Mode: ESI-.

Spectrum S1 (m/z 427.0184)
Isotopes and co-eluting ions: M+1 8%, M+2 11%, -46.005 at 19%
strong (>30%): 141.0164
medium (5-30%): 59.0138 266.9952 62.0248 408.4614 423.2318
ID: Reads as salt cluster ion (C10H16O11Na5-). This scan alone may not settle the call. Elutes at 1587 s. CE 30.

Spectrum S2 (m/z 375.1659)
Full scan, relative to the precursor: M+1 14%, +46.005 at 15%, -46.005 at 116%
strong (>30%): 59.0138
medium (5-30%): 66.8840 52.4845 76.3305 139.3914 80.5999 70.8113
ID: The ion is C17H27O9-. This scan alone may not settle the call. Some main peaks are unassigned, so the spectrum may be mixed. Elutes at 1587 s. CE 30.

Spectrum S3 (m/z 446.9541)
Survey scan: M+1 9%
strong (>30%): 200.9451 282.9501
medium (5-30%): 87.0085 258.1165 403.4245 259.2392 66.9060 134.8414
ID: Likely inorganic or metal-containing ion. Elutes at 1587 s. CE 30.

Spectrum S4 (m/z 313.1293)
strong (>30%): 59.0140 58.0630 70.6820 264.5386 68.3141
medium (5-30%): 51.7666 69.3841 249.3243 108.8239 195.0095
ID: Best ion formula, uncertain: C15H21O7-. This scan alone may not settle the call. Some main peaks are unassigned, so the spectrum may be mixed. The spectrum may be mixed. Elutes at 1587 s. CE 30.

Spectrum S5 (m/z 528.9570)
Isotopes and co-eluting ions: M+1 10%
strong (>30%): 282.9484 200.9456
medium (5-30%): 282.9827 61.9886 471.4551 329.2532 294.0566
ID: Likely inorganic or metal-containing ion. Elutes at 1587 s. CE 30.

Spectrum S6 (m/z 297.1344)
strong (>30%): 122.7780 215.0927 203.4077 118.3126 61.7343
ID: Best ion formula, uncertain: C15H21O6-. Another ion of the same compound would help confirm this. The spectrum may be mixed. Elutes at 1587 s. CE 30.

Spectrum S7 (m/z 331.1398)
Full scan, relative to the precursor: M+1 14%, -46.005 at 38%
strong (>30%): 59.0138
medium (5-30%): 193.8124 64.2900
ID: The ion is C15H23O8-. This scan alone may not settle the call. Elutes at 1588 s. CE 30.
Peak assignments: m/z 59.0138 C2H3O2-

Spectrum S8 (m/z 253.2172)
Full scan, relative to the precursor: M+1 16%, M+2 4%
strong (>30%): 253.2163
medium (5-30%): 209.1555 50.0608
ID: Best ion formula, uncertain: C16H29O2-. This scan alone may not settle the call. Elutes at 1588 s. CE 30.
Peak assignments: m/z 253.2163 precursor; m/z 209.1555 C13H21O2- (loss of C3H8)

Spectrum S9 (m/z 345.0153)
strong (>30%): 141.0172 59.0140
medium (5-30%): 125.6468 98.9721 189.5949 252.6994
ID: Reads as salt cluster ion (C8H13O9Na4-). The spectrum may be mixed. Elutes at 1588 s. CE 30.

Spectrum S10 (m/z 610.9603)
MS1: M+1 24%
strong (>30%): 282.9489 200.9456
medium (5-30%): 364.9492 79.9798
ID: Likely inorganic or metal-containing ion. Elutes at 1588 s. CE 30.

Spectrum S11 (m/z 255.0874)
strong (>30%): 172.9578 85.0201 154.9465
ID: Best ion formula, uncertain: C12H15O6-. This scan alone may not settle the call. The spectrum may be mixed. Elutes at 1588 s. CE 30.

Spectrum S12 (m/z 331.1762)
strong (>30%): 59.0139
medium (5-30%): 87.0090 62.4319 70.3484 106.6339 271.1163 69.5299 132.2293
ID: The ion is C16H27O7-. The spectrum may be mixed. Elutes at 1588 s. CE 30.
Peak assignments: m/z 87.0090 C3H3O3-; m/z 59.0139 C2H3O2-

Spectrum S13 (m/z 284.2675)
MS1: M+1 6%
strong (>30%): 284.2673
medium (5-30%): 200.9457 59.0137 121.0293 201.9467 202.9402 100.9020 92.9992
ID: Best ion formula, uncertain: C18H35O2-. What was isolated is the M+1 isotope of that ion. Elutes at 1589 s. CE 30.

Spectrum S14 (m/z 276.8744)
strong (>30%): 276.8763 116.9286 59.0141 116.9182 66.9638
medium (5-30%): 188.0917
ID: Likely inorganic or metal-containing ion. The spectrum may be mixed. Elutes at 1589 s. CE 30.

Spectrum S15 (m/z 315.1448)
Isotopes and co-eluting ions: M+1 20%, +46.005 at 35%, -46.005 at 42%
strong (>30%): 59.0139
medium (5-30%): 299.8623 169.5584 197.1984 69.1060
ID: Best ion formula, uncertain: C15H23O7-. This scan alone may not settle the call. Some main peaks are unassigned, so the spectrum may be mixed. Elutes at 1589 s. CE 30.

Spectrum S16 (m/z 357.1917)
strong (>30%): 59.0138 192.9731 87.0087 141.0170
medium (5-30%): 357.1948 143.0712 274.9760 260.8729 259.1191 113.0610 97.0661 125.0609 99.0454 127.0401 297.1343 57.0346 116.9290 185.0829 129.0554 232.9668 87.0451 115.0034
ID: Best ion formula, uncertain: C18H29O7-. The spectrum may be mixed. Elutes at 1590 s. CE 30.
Peak assignments: m/z 357.1948 precursor; m/z 297.1343 C15H21O6- (loss of C3H8O); m/z 259.1191 C12H19O6- (loss of C6H10O); m/z 185.0829 C9H13O4-; m/z 143.0712 C7H11O3-; m/z 129.0554 C6H9O3-; m/z 127.0401 C6H7O3-; m/z 125.0609 C7H9O2-; m/z 115.0034 C4H3O4-; m/z 113.0610 C6H9O2-; m/z 99.0454 C5H7O2-; m/z 97.0661 C6H9O-; m/z 87.0451 C4H7O2-; m/z 87.0087 C3H3O3-; m/z 59.0138 C2H3O2-; m/z 57.0346 C3H5O-

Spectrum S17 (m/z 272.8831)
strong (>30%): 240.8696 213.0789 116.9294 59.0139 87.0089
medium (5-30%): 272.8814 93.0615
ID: No confident match or formula. The spectrum may be mixed. Elutes at 1590 s. CE 30.

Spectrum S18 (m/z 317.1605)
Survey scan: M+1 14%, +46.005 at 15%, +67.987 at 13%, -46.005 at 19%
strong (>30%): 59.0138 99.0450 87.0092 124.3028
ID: The ion is C15H25O7-. Elutes at 1591 s. CE 30.
Peak assignments: m/z 99.0450 C5H7O2-; m/z 87.0092 C3H3O3-; m/z 59.0138 C2H3O2-

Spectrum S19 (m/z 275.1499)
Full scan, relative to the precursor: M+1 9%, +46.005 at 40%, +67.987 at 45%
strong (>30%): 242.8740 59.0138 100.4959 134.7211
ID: Best ion formula, uncertain: C13H23O6-. This scan alone may not settle the call. Some main peaks are unassigned, so the spectrum may be mixed. Elutes at 1591 s. CE 30.

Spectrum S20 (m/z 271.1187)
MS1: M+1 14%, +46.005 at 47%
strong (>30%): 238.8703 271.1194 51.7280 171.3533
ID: The ion is C13H19O6-. This scan alone may not settle the call. Some main peaks are unassigned, so the spectrum may be mixed. Elutes at 1592 s. CE 30.

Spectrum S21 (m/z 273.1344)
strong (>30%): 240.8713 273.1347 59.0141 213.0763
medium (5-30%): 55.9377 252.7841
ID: Best ion formula, uncertain: C13H21O6-. This scan alone may not settle the call. The spectrum may be mixed. Elutes at 1592 s. CE 30.

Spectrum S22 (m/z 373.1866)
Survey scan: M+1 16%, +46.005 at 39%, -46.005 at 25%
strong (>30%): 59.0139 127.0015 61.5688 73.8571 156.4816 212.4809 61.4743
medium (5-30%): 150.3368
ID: Best ion formula, uncertain: C18H29O8-. Some main peaks are unassigned, so the spectrum may be mixed. Elutes at 1592 s. CE 30.

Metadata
Source: Caenorhabditis elegans
Mass spectrometer: Thermo Orbitrap ID-X Tribrid
Medium: NGM plates with OP50, 51 mM NaCl
Time: day 1 adult
Genotype: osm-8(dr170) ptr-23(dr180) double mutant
Method: negative mode lipidomics, C18
Material: whole worms (day 1 adults)
Sample metadata: sample source: C.Elegans tissue
Title: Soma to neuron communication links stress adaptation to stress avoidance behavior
